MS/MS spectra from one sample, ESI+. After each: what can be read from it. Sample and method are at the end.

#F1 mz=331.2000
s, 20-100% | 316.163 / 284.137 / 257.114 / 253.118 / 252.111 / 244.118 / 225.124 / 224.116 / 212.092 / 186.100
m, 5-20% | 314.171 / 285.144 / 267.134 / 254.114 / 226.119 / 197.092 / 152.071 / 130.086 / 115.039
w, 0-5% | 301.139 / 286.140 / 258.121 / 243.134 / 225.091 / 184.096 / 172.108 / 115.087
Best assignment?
Low-mass fragments fit 152.071 C8H10NO2+, 130.086 C6H12NO2+, 115.039 C5H7O3+. No confident formula. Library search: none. tR 2.6 min.

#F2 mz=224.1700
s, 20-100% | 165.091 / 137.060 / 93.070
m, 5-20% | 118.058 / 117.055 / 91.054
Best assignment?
No confident formula. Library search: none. tR 2.9 min.

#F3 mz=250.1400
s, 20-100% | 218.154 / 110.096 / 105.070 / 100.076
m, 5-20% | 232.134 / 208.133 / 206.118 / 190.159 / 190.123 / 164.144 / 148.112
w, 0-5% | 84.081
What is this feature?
Low-mass fragments fit 164.144 C11H18N+, 110.096 C7H12N+, 100.076 C5H10NO+. Formula candidates: C9H20N3O5+ (score 0.21, explains 47%). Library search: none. tR 2.9 min.

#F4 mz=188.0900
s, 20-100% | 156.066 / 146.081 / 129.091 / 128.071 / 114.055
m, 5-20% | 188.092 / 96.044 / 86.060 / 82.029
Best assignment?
Likely formula C8H13NO4 ([M+H]+, ion C8H14NO4+). Estimated probability 0.89. tR 2.8 min.
Peak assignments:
82.029 C4H4NO+ loss of C4H10O3
86.060 C4H8NO+ loss of C4H6O3
96.044 C5H6NO+ loss of C3H8O3
114.055 C5H8NO2+ loss of C3H6O2
128.071 C6H10NO2+ loss of C2H4O2
129.091 C7H13O2+ loss of CHNO2
146.081 C6H12NO3+ loss of C2H2O
156.066 C7H10NO3+ loss of CH4O
188.092 precursor

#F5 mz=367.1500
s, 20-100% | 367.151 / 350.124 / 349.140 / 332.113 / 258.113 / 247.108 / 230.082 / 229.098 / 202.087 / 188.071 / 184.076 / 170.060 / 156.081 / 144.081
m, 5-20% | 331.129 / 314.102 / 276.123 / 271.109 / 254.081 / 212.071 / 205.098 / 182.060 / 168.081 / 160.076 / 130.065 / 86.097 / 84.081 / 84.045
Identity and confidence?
Neutral losses: NH3 to 350.124, H2O to 349.140, H2O + NH3 to 332.113, 2 H2O to 331.129. Formula candidates: C17H23N2O7+ (score 0.91, explains 100%). Top candidate: [M+H]+ of C17H22N2O7. Under C17H23N2O7+: assigned ions: 350.124 C17H20NO7+, 349.140 C17H21N2O6+, 332.113 C17H18NO6+, 331.129 C17H19N2O5+, 314.102 C17H16NO5+, 276.123 C15H18NO4+, 271.109 C15H15N2O3+, 258.113 C15H16NO3+, 254.081 C15H12NO3+, 247.108 C13H15N2O3+, 230.082 C13H12NO3+, 229.098 C13H13N2O2+, 205.098 C11H13N2O2+, 202.087 C12H12NO2+, 188.071 C11H10NO2+, 184.076 C12H10NO+, 182.060 C12H8NO+, 170.060 C11H8NO+, 168.081 C12H10N+, 160.076 C10H10NO+, 156.081 C11H10N+, 144.081 C10H10N+, 130.065 C9H8N+, 86.097 C5H12N+, 84.081 C5H10N+, 84.045 C4H6NO+. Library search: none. tR 2.8 min.

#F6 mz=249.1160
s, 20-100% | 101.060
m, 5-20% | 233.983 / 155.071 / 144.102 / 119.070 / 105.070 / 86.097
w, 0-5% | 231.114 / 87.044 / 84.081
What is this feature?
Low-mass fragments fit 119.070 C5H11O3+, 105.070 C8H9+, 101.060 C5H9O2+. Formula candidates: C11H21O4S+ (score 0.14, explains 55%). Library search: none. tR 2.6 min.

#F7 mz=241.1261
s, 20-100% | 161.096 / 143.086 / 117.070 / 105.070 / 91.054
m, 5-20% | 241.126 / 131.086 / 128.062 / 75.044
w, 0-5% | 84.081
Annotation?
Formula candidates: C13H21O2S+ (score 0.75, explains 88%). Under C13H21O2S+: main product ions: 161.096 C11H13O+, 143.086 C11H11+, 131.086 C10H11+, 117.070 C9H9+, 105.070 C8H9+, 91.054 C7H7+, 75.044 C3H7O2+. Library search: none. tR 2.6 min.

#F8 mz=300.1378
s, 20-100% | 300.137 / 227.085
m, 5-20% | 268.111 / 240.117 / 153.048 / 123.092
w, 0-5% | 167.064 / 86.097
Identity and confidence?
Neutral losses: CH4O to 268.111, C2H4O2 to 240.117. Formula candidates: C13H22N3O3S+ (score 0.85, explains 98%); C21H18NO+ (score 0.15, explains 46%). Top candidate: [M+H]+ of C13H21N3O3S. Under C13H22N3O3S+: assigned ions: 268.111 C12H18N3O2S+, 240.117 C11H18N3OS+, 227.085 C10H15N2O2S+, 167.064 C8H11N2S+, 153.048 C7H9N2S+, 123.092 C7H11N2+, 86.097 C5H12N+. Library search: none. tR 2.8 min.

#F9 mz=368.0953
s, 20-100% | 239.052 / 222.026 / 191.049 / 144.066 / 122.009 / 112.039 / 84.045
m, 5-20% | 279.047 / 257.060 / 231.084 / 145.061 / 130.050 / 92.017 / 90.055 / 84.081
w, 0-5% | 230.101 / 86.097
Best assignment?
Likely formula C12H21N3O6S2 ([M+H]+, ion C12H22N3O6S2+). Estimated probability 0.76. tR 2.8 min.
Peak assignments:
84.045 C4H6NO+
84.081 C5H10N+
86.097 C5H12N+
90.055 C3H8NO2+
92.017 C2H6NOS+
112.039 C5H6NO2+
130.050 C5H8NO3+
144.066 C6H10NO3+
145.061 C5H9N2O3+
191.049 C6H11N2O3S+ loss of C6H11NO3S
222.026 C7H12NO3S2+ loss of C5H10N2O3
239.052 C7H15N2O3S2+ loss of C5H7NO3
257.060 C10H13N2O4S+ loss of C2H9NO2S
279.047 C9H15N2O4S2+ loss of C3H7NO2

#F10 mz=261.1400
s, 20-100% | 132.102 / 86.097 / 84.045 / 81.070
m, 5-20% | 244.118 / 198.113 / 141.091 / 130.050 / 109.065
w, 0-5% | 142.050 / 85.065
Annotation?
Low-mass fragments fit 132.102 C6H14NO2+, 86.097 C5H12N+, 84.045 C4H6NO+, 81.070 C6H9+. No confident formula. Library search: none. tR 2.7 min.

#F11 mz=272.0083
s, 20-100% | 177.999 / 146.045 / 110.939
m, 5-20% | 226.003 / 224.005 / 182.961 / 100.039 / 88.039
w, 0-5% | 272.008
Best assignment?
Neutral losses: CH2O2 to 226.003. Low-mass fragments fit 146.045 C5H8NO4+, 100.039 C4H6NO2+, 88.039 C3H6NO2+. Formula candidates: C6H12NO7P2+ (score 0.16, explains 65%). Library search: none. tR 2.5 min.

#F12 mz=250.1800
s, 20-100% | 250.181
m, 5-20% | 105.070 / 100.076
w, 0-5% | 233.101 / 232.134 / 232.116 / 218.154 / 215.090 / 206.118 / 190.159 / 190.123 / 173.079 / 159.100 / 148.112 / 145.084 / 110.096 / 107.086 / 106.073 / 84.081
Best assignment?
Likely formula C15H23NO2 ([M+H]+, ion C15H24NO2+). Estimated probability 0.70. tR 2.8 min.
Peak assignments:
84.081 C5H10N+ loss of C10H14O2
100.076 C5H10NO+ loss of C10H14O
105.070 C8H9+ loss of C7H15NO2
107.086 C8H11+ loss of C7H13NO2
110.096 C7H12N+ loss of C8H12O2
148.112 C10H14N+ loss of C5H10O2
190.123 C12H16NO+ loss of C3H8O
190.159 C13H20N+ loss of C2H4O2
206.118 C12H16NO2+ loss of C3H8
218.154 C14H20NO+ loss of CH4O
250.181 precursor

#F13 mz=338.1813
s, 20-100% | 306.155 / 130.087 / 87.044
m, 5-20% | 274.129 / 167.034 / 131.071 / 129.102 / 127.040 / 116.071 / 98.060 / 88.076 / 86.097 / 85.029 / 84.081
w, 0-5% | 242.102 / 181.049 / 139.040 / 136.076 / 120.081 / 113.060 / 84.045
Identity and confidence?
Likely formula C14H27NO8 ([M+H]+, ion C14H28NO8+). A better scan would help confirm this. Estimated probability 0.82. tR 2.7 min.
Peak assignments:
84.045 C4H6NO+
84.081 C5H10N+
85.029 C4H5O2+
86.097 C5H12N+
87.044 C4H7O2+
88.076 C4H10NO+
98.060 C5H8NO+
113.060 C6H9O2+
116.071 C5H10NO2+
120.081 C8H10N+
127.040 C6H7O3+
130.087 C6H12NO2+
131.071 C6H11O3+
136.076 C8H10NO+
139.040 C7H7O3+ loss of C7H21NO5
167.034 C8H7O4+ loss of C6H21NO4
181.049 C9H9O4+ loss of C5H19NO4
242.102 C11H16NO5+ loss of C3H12O3
274.129 C12H20NO6+ loss of C2H8O2
306.155 C13H24NO7+ loss of CH4O

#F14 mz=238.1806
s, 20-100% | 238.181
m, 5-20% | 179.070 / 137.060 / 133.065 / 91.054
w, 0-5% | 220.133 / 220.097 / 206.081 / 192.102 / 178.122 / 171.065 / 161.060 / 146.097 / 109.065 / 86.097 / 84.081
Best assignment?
Low-mass fragments fit 91.054 C7H7+, 86.097 C5H12N+, 84.081 C5H10N+. No confident formula. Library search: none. tR 2.6 min.

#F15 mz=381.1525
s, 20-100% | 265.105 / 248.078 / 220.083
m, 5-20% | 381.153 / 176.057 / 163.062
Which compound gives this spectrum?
Likely formula C15H20N6O6 ([M+H]+, ion C15H21N6O6+). Estimated probability 0.85. tR 2.8 min.
Peak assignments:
163.062 C7H7N4O+
176.057 C7H6N5O+
220.083 C9H10N5O2+ loss of C6H11NO4
248.078 C10H10N5O3+ loss of C5H11NO3
265.105 C10H13N6O3+ loss of C5H8O3
381.153 precursor

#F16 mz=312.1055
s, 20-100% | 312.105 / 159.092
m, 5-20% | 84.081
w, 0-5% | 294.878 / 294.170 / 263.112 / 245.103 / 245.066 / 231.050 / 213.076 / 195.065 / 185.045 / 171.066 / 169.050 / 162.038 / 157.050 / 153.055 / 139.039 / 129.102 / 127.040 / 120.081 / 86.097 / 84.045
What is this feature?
Ion formula C12H19NNaO7+; adduct and structure open. This ion alone may not settle the call. tR 2.6 min.

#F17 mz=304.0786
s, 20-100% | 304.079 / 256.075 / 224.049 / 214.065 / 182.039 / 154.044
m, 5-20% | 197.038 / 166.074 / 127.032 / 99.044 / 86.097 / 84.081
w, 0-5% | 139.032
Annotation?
Neutral losses: CH4S to 256.075. Formula candidates: C11H18N3O3S2+ (score 0.51, explains 100%). Top candidate: [M+H]+ of C11H17N3O3S2. Under C11H18N3O3S2+: assigned ions: 256.075 C10H14N3O3S+, 224.049 C9H10N3O2S+, 214.065 C8H12N3O2S+, 197.038 C8H9N2O2S+, 182.039 C7H8N3OS+, 154.044 C6H8N3S+, 139.032 C6H7N2S+, 127.032 C5H7N2S+, 99.044 C5H7O2+, 86.097 C5H12N+, 84.081 C5H10N+. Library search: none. tR 2.8 min.

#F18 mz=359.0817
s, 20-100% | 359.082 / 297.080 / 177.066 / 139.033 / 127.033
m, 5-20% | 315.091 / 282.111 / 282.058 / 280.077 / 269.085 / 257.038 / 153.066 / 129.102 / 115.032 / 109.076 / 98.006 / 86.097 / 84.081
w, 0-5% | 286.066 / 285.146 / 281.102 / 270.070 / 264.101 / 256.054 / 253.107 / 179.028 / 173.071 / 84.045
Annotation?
Likely formula C16H14N4O4S ([M+H]+, ion C16H15N4O4S+). Estimated probability 0.72. tR 2.6 min.
Peak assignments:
84.045 C4H6NO+
98.006 C4H4NS+
109.076 C6H9N2+
115.032 C4H7N2S+
127.033 C5H7N2S+
139.033 C6H7N2S+
153.066 C7H9N2O2+
173.071 C10H9N2O+ loss of C6H6N2O3S
177.066 C9H9N2O2+ loss of C7H6N2O2S
179.028 C8H7N2OS+ loss of C8H8N2O3
256.054 C13H10N3OS+ loss of C3H5NO3
257.038 C13H9N2O2S+ loss of C3H6N2O2
269.085 C14H13N4S+ loss of C2H2O4
270.070 C14H12N3OS+ loss of C2H3NO3
280.077 C15H12N4S+•
282.111 C15H14N4O2+•
286.066 C14H12N3O2S+ loss of C2H3NO2
297.080 C15H13N4OS+ loss of CH2O3
315.091 C15H15N4O2S+ loss of CO2
359.082 precursor

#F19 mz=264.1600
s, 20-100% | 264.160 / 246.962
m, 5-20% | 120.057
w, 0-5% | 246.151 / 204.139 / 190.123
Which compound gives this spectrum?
Tentative composition C15H22NO3+. A better scan would help confirm this. tR 2.8 min.

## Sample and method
Source given for the study: environmental samples
Acquired on: Q Exactive
Study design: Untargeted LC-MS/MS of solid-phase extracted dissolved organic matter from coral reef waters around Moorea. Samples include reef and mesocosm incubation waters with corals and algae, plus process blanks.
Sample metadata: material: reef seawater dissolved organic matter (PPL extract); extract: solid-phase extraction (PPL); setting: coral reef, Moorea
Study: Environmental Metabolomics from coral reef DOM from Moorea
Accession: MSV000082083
